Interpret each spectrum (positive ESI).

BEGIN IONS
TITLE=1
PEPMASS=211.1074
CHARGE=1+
70.0659 481 C4H8N+
81.0342 355 C5H5O+
86.0971 822 C5H12N+
98.0606 180 C5H8NO+
119.9575 82
124.0398 95 C6H6NO2+
138.1282 48
147.0917 70 C9H11N2+
151.0865 68 C8H11N2O+
153.0701 61
155.0858 278
155.1549 57
165.0701 63
165.1019 50
183.0809 999
183.1497 339
184.0835 50
193.0967 178
194.0813 45 C10H12NO3+
211.1083 247 C10H15N2O3+ precursor
END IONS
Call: Ion C10H15N2O3+, likely [M+H]+ of C10H14N2O3; structure open. Confidence 0.78. RT 12.7 min.

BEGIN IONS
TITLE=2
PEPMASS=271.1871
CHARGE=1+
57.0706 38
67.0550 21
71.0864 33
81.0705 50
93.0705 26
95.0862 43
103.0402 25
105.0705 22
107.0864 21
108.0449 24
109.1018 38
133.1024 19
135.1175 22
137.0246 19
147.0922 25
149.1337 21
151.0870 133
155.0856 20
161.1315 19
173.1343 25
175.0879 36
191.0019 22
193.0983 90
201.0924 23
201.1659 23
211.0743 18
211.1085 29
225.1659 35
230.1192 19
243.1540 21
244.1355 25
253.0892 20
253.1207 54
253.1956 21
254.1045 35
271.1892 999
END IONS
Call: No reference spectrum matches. Formula: undetermined. Low-mass fragments fit 67.0550 C5H7+, 57.0706 C4H9+. RT 12.7 min.

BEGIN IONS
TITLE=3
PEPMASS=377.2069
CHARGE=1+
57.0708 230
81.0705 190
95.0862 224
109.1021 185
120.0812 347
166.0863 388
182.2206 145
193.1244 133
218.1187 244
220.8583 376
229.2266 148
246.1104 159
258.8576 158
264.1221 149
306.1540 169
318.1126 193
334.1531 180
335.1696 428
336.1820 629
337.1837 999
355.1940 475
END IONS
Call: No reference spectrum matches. Formula: undetermined. Low-mass fragments fit 120.0812 C8H10N+, 109.1021 C8H13+, 95.0862 C7H11+, 81.0705 C6H9+. Often a marker: 120.0812 (phenylalanine immonium); isomers are possible. RT 12.7 min.

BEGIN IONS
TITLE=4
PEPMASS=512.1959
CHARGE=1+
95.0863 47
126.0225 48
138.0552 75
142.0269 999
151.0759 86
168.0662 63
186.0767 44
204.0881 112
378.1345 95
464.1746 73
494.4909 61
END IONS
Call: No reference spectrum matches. Formula: undetermined. Low-mass fragments fit 168.0662 C8H10NO3+, 138.0552 C7H8NO2+. RT 12.7 min.

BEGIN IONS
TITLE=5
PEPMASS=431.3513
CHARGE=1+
57.0707 150 C4H9+
69.0344 62 C4H5O+
71.0864 107 C5H11+
81.0705 85 C6H9+
105.0706 999 C8H9+
115.9740 51
121.0652 308 C8H9O+
129.0549 58 C6H9O3+
147.0655 89
151.0763 66 C9H11O2+
161.1319 57
165.0911 112 C10H13O2+
166.0946 67
167.0707 331 C9H11O3+
189.0070 61
193.0868 103 C11H13O3+
207.1011 54
242.1527 61
265.0326 66
272.1317 57
272.1653 224
311.1149 54
429.1793 479
END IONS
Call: Tentative composition C28H47O3+. Confidence 0.68. RT 12.7 min.

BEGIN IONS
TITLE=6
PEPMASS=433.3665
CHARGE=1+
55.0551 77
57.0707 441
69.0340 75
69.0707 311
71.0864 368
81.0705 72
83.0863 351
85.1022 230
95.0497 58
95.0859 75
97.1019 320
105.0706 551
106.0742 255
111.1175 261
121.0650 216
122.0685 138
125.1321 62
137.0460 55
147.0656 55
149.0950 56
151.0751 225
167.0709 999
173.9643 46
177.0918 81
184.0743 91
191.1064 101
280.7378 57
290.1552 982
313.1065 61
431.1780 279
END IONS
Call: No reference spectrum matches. Formula: undetermined. Low-mass fragments fit 147.0656 C6H11O4+, 137.0460 C5H5N4O+, 121.0650 C8H9O+, 111.1175 C8H15+, 105.0706 C8H9+, 97.1019 C7H13+, 95.0859 C7H11+, 95.0497 C6H7O+, 83.0863 C6H11+, 81.0705 C6H9+, 71.0864 C5H11+, 69.0707 C5H9+, 69.0340 C4H5O+, 57.0707 C4H9+. RT 12.7 min.

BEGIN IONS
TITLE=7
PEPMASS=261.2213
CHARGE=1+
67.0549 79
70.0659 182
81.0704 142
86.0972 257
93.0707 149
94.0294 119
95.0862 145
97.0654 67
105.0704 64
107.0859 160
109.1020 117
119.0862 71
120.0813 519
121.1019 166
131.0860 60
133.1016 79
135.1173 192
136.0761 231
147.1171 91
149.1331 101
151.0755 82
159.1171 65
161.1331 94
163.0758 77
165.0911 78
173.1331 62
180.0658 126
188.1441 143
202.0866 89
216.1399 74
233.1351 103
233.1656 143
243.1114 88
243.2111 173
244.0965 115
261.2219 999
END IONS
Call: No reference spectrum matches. Formula: undetermined. Precursor loses H2O to 243.2111. Low-mass fragments fit 173.1331 C13H17+, 161.1331 C12H17+, 159.1171 C12H15+, 149.1331 C11H17+, 147.1171 C11H15+, 135.1173 C10H15+, 133.1016 C10H13+, 131.0860 C10H11+, 121.1019 C9H13+, 119.0862 C9H11+, 109.1020 C8H13+, 107.0859 C8H11+, 105.0704 C8H9+, 97.0654 C6H9O+, 95.0862 C7H11+, 93.0707 C7H9+, 81.0704 C6H9+, 67.0549 C5H7+. RT 12.7 min.

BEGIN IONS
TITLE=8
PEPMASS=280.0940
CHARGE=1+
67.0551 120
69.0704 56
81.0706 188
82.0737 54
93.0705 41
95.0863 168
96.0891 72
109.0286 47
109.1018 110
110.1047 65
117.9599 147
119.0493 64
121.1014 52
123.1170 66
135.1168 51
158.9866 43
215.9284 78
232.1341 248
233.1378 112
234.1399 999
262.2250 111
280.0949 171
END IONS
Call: Tentative composition C15H15NNaO3+. Another ion of the same compound would help confirm this. RT 12.7 min.

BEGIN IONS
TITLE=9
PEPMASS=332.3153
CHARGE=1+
57.0709 141 C4H9+
58.0660 48 C3H8N+
71.0863 96 C5H11+
74.0608 999 C3H8NO+
85.1018 78 C6H13+
86.0972 82 C5H12N+
88.0763 68 C4H10NO+
122.0815 112 C4H12NO3+
251.0970 59
258.8646 42
269.1083 87
296.2968 135 C19H38NO+
308.9036 57
314.1805 43
314.2177 134
314.3051 221
332.3180 957 C19H42NO3+ precursor
END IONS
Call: Tentative composition C19H42NO3+. Confidence 0.61. RT 12.8 min.

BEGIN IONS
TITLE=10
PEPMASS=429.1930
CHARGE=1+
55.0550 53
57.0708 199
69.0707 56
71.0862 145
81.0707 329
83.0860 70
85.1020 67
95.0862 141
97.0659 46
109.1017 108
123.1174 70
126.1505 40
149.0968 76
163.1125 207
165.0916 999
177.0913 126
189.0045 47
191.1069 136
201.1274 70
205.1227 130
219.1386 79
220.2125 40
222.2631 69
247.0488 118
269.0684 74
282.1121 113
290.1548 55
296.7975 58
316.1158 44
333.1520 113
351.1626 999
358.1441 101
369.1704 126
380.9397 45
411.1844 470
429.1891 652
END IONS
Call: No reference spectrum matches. Formula: undetermined. Precursor loses H2O to 411.1844. Low-mass fragments fit 163.1125 C11H15O+, 149.0968 C10H13O+, 123.1174 C9H15+, 109.1017 C8H13+, 95.0862 C7H11+, 85.1020 C6H13+, 83.0860 C6H11+, 81.0707 C6H9+, 71.0862 C5H11+, 69.0707 C5H9+, 55.0550 C4H7+. RT 12.8 min.

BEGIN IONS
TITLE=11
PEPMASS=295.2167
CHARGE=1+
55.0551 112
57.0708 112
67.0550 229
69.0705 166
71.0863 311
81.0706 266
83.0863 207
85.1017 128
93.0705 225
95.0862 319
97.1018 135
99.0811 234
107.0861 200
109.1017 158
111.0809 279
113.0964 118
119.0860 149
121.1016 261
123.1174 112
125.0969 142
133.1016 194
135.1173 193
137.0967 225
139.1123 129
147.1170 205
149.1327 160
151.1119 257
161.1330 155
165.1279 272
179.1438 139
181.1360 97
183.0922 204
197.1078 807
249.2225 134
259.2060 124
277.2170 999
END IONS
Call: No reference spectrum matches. Formula: undetermined. Low-mass fragments fit 161.1330 C12H17+, 149.1327 C11H17+, 147.1170 C11H15+, 135.1173 C10H15+, 133.1016 C10H13+, 123.1174 C9H15+, 121.1016 C9H13+, 119.0860 C9H11+, 109.1017 C8H13+, 107.0861 C8H11+, 97.1018 C7H13+, 95.0862 C7H11+, 93.0705 C7H9+, 85.1017 C6H13+, 83.0863 C6H11+, 81.0706 C6H9+, 71.0863 C5H11+, 69.0705 C5H9+, 67.0550 C5H7+. RT 12.8 min.

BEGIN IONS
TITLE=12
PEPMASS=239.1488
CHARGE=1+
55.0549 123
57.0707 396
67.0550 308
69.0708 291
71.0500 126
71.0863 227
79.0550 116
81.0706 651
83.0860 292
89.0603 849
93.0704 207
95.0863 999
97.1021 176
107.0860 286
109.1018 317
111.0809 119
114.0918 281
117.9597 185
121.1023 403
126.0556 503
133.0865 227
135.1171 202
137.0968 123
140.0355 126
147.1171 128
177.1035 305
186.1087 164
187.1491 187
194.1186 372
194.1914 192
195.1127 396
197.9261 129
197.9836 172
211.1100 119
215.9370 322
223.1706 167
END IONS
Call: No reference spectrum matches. Formula: undetermined. Low-mass fragments fit 137.0968 C9H13O+, 133.0865 C6H13O3+, 114.0918 C6H12NO+, 111.0809 C7H11O+, 109.1018 C8H13+, 107.0860 C8H11+, 97.1021 C7H13+, 95.0863 C7H11+, 93.0704 C7H9+, 89.0603 C4H9O2+, 83.0860 C6H11+, 81.0706 C6H9+, 79.0550 C6H7+, 71.0863 C5H11+, 71.0500 C4H7O+, 67.0550 C5H7+, 55.0549 C4H7+. Often a marker: 133.0865 (polyethylene glycol unit), 89.0603 (polyethylene glycol unit); isomers are possible. RT 12.8 min.

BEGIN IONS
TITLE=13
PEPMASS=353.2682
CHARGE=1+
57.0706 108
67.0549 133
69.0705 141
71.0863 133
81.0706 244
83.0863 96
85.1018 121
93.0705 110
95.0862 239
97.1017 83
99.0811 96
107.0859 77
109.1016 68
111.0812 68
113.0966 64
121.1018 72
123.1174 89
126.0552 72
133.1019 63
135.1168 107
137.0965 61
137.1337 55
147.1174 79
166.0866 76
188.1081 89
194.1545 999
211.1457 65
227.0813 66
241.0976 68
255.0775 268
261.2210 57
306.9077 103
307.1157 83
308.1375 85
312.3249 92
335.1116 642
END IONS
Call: Tentative composition C21H37O4+. RT 12.8 min.

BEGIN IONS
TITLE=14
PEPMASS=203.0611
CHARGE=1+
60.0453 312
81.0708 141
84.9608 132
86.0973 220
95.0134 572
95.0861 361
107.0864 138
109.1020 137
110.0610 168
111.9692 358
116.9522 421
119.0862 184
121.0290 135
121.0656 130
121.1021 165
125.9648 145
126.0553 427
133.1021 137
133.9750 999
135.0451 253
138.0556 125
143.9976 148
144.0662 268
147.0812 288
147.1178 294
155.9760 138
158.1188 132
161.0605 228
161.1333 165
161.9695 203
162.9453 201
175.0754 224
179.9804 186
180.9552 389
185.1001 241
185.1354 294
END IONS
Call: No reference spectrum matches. Formula: undetermined. Low-mass fragments fit 144.0662 C6H10NO3+, 126.0553 C6H8NO2+, 110.0610 C6H8NO+. RT 12.8 min.

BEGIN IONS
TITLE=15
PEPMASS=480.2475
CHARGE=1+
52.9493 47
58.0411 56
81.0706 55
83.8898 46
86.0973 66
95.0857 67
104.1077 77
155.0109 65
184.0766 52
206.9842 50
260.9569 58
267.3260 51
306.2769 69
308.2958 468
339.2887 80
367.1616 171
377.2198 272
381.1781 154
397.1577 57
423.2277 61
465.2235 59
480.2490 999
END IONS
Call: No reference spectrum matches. Formula: undetermined. Low-mass fragments fit 104.1077 C5H14NO+, 95.0857 C7H11+, 86.0973 C5H12N+, 81.0706 C6H9+. Often a marker: 104.1077 (choline); isomers are possible. RT 12.8 min.

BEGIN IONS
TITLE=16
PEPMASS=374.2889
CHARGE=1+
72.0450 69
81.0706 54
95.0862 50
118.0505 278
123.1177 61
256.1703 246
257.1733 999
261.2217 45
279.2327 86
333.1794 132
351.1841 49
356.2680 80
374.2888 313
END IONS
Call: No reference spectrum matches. Formula: undetermined. Low-mass fragments fit 123.1177 C9H15+, 118.0505 C4H8NO3+, 95.0862 C7H11+, 81.0706 C6H9+, 72.0450 C3H6NO+. RT 12.8 min.

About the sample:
Source given for the study: cereal vinegar sediment (food)
Mass spectrometer: Q Exactive HF-X
Preparation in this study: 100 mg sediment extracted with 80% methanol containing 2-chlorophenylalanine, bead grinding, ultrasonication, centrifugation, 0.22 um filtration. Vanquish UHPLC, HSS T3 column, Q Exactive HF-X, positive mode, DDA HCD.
Extract: 80% methanol
Material: cereal vinegar sediment
Method: positive mode, HSS T3, Q Exactive HF-X
Data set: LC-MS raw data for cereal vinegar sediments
Keywords: cereal vinegar sediment, LC-MS
Accession: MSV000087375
